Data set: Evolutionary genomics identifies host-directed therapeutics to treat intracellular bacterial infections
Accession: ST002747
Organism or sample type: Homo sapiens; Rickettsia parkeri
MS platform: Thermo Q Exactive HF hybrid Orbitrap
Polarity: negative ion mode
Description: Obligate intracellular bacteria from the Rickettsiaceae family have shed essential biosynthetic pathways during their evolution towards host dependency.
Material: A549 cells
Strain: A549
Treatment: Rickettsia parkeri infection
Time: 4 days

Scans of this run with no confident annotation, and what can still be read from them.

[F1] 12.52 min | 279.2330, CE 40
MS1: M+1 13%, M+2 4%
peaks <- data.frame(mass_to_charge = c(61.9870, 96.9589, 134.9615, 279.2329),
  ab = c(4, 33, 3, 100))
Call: Tentative composition C18H31O2-.

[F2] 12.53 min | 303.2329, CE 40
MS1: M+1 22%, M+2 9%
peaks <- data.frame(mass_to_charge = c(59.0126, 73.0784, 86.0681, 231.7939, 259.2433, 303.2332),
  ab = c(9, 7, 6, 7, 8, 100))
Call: Precursor loses CO2 to 259.2433. Ion C20H31O2-, likely [M-H]- of C20H32O2; structure open.

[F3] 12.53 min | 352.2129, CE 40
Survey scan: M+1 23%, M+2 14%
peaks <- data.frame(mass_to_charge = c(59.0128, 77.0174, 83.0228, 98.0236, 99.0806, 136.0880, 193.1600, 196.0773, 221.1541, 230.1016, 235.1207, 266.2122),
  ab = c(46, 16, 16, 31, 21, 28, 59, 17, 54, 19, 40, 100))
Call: Precursor loses C3H2O3 to 266.2122. Formula candidates: C19H30NO5- (score 0.64, explains 45%). Top candidate: [M-H]- of C19H31NO5. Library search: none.

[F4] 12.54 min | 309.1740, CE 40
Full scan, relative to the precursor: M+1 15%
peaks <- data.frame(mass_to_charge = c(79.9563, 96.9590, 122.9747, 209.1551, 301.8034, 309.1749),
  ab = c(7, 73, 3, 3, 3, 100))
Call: [M-H]- of C14H30O5S; probably C12-ae1s (tentative), CCCCCCCCCCCCOCCOS(=O)(=O)O or a near isomer. Likely class: Organic sulfuric acids and derivatives. A better scan would help confirm this. Confidence 0.75.
Possible structures for C14H30O5S [M-H]- (probability): C12-ae1s (tentative), CCCCCCCCCCCCOCCOS(=O)(=O)O: 75%; other: 25%

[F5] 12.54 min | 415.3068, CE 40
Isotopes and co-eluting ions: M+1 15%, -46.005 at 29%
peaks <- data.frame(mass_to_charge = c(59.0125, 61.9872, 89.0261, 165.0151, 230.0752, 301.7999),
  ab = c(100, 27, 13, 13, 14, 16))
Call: Tentative composition C23H43O6-. A better scan would help confirm this.

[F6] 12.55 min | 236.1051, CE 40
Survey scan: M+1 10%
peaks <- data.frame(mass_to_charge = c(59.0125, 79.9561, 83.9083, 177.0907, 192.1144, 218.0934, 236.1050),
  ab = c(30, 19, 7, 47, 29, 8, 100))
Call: Precursor loses H2O to 218.0934, CO2 to 192.1144. Formula candidates: C11H14N3O3- (score 0.64, explains 75%). Top candidate: [M-H]- of C11H15N3O3. If C11H14N3O3-: fragments: 218.0934 C11H12N3O2-, 192.1144 C10H14N3O-. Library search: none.

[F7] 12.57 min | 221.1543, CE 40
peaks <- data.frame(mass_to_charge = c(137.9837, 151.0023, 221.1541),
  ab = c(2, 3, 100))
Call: Tentative composition C14H21O2-. A better scan would help confirm this.

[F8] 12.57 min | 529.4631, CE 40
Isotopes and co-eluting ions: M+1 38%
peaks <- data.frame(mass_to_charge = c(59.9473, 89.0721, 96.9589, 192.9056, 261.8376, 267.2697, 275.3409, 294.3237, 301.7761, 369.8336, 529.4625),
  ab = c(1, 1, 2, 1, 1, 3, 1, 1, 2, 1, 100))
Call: Tentative composition C35H61O3-.

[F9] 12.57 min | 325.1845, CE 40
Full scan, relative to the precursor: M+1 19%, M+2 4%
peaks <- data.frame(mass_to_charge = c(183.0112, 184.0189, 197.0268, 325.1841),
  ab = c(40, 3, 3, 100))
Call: [M-H]- of C18H30O3S; a weak lead is 4-dodecan-6-ylbenzenesulfonic acid, CCCCCCC(CCCCC)c1ccc(S(=O)(=O)O)cc1 or something close to it. Likely class: Benzene and substituted derivatives. Confidence 0.52.
Possible structures for C18H30O3S [M-H]- (probability): 4-dodecan-3-ylbenzenesulfonic acid, CCCCCCCCCC(CC)c1ccc(S(=O)(=O)O)cc1: 30%; 4-dodecan-2-ylbenzenesulfonic acid, CCCCCCCCCCC(C)c1ccc(S(=O)(=O)O)cc1: 9%; 4-dodecan-6-ylbenzenesulfonic acid, CCCCCCC(CCCCC)c1ccc(S(=O)(=O)O)cc1: 3%; 4-(4,6,8-trimethylnonan-3-yl)benzenesulfonic acid, CCC(c1ccc(S(=O)(=O)O)cc1)C(C)CC(C)CC(C)C: 3%; other: 55%

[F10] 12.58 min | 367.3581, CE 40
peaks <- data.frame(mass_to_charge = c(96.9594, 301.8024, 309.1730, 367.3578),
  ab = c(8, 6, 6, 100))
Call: Tentative composition C24H47O2-. The spectrum may be mixed.

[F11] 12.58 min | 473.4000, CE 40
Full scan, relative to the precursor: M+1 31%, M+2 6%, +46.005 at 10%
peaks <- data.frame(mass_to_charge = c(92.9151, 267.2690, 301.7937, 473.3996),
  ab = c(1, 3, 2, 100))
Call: Tentative composition C31H53O3-.

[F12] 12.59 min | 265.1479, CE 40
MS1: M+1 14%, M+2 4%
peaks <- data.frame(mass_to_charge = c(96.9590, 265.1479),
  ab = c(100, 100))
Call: [M-H]- of C12H26O4S; probably Dodecyl sulfate, CCCCCCCCCCCCOS(=O)(=O)O or a near isomer. Likely class: Organic sulfuric acids and derivatives. A better scan would help confirm this. Confidence 0.74.
Possible structures for C12H26O4S [M-H]- (probability): Dodecyl sulfate, CCCCCCCCCCCCOS(=O)(=O)O: 74%; other: 26%

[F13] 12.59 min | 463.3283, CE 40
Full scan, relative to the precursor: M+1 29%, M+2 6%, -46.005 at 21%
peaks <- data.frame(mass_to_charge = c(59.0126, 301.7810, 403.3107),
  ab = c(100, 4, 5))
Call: Tentative composition C24H47O8-. A better scan would help confirm this.

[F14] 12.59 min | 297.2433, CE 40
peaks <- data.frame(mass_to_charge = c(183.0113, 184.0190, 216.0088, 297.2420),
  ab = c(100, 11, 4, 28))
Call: Composition C18H33O3-; not identified further. The spectrum may be mixed.

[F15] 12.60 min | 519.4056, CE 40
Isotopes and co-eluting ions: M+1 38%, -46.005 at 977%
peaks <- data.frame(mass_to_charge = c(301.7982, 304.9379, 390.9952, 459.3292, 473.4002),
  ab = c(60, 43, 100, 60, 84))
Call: Tentative composition C32H55O5-. Much of the strong signal is not assigned to this ion.

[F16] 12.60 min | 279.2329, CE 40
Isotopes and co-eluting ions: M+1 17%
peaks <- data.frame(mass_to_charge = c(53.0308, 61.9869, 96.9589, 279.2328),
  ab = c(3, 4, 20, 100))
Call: Tentative composition C18H31O2-.

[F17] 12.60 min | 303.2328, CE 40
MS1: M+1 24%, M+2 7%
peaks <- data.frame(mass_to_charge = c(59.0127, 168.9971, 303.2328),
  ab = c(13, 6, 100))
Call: Composition C20H31O2-; not identified further. A better scan would help confirm this.

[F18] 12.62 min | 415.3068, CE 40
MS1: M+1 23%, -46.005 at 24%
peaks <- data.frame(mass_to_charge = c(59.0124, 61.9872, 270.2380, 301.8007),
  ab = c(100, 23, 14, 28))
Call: Tentative composition C23H43O6-. A better scan would help confirm this.

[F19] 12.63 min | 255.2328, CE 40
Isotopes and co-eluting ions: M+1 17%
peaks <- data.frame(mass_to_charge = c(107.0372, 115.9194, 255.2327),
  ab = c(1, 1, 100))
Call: Tentative composition C16H31O2-. A better scan would help confirm this.

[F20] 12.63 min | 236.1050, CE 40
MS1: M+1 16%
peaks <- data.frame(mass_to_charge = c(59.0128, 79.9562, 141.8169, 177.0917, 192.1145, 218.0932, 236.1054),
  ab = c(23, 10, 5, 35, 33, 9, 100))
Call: Precursor loses H2O to 218.0932, CO2 to 192.1145. Formula candidates: C11H14N3O3- (score 0.68, explains 78%). Top candidate: [M-H]- of C11H15N3O3. If C11H14N3O3-: fragments: 218.0932 C11H12N3O2-, 192.1145 C10H14N3O-. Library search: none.

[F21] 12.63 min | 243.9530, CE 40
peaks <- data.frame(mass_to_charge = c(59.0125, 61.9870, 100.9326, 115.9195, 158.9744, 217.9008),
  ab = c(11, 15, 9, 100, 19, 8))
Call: Likely inorganic or metal-containing ion. Confidence 0.80.

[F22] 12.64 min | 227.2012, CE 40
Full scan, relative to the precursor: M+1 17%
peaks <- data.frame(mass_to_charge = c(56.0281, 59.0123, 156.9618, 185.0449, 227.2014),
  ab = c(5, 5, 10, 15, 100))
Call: Tentative composition C14H27O2-.

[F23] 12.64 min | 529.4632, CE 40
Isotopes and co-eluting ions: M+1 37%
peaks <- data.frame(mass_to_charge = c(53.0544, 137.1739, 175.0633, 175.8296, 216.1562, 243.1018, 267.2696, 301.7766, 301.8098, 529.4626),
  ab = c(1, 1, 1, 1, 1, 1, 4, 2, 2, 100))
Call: Tentative composition C35H61O3-.

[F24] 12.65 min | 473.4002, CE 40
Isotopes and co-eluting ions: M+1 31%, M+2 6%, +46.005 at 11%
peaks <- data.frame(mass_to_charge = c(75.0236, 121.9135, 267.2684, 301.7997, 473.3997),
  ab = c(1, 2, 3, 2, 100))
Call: Tentative composition C31H53O3-. Confidence 0.90.
Possible structures for C31H54O3 [M-H]- (probability): octadecyl 2-[(4-hydroxyphenyl)methyl]-3,3-dimethylbutanoate, CCCCCCCCCCCCCCCCCCOC(=O)C(Cc1ccc(O)cc1)C(C)(C)C: 13%; octadecyl 3-(2-butyl-4-hydroxyphenyl)propanoate, CCCCCCCCCCCCCCCCCCOC(=O)CCc1ccc(O)cc1CCCC: 4%; octadecyl 3-(3-butyl-4-hydroxyphenyl)propanoate, CCCCCCCCCCCCCCCCCCOC(=O)CCc1ccc(O)c(CCCC)c1: 4%; other: 79%

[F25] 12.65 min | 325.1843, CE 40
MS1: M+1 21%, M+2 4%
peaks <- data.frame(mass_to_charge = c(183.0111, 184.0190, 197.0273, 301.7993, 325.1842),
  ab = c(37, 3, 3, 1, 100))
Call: Peaks explained: 197.0273 C9H9O3S-, 183.0111 C8H7O3S-. [M-H]- of C18H30O3S; a weak lead is 4-dodecan-6-ylbenzenesulfonic acid, CCCCCCC(CCCCC)c1ccc(S(=O)(=O)O)cc1 or something close to it. Likely class: Benzene and substituted derivatives. Confidence 0.52.
Possible structures for C18H30O3S [M-H]- (probability): 4-dodecan-3-ylbenzenesulfonic acid, CCCCCCCCCC(CC)c1ccc(S(=O)(=O)O)cc1: 30%; 4-dodecan-2-ylbenzenesulfonic acid, CCCCCCCCCCC(C)c1ccc(S(=O)(=O)O)cc1: 9%; 4-dodecan-6-ylbenzenesulfonic acid, CCCCCCC(CCCCC)c1ccc(S(=O)(=O)O)cc1: 3%; 4-(4,6,8-trimethylnonan-3-yl)benzenesulfonic acid, CCC(c1ccc(S(=O)(=O)O)cc1)C(C)CC(C)CC(C)C: 3%; other: 55%
